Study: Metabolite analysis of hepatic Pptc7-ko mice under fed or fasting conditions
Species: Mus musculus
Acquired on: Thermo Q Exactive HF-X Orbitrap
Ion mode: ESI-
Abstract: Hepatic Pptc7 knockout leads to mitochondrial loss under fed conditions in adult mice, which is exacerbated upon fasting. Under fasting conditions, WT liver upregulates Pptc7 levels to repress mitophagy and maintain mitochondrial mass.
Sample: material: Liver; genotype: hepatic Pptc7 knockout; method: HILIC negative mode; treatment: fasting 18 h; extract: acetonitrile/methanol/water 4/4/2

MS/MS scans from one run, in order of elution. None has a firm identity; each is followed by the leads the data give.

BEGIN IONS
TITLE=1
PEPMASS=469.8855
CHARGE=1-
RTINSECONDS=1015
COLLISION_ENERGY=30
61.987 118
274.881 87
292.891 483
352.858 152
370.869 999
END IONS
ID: Likely inorganic or metal-containing ion.

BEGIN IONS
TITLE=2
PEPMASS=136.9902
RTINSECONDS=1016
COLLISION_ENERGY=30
76.969 150 CHO2S-
80.941 45
87.977 42
92.886 43
94.980 999 CH3O3S-
132.910 49
END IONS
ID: Tentative composition C3H5O4S-.

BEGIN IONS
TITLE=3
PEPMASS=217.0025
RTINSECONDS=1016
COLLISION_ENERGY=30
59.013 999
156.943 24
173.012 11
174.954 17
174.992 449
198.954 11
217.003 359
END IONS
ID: Losses from the precursor: C2H2O to 174.992. Formula candidates: C4H11O6P2- (score 0.38, explains 82%).
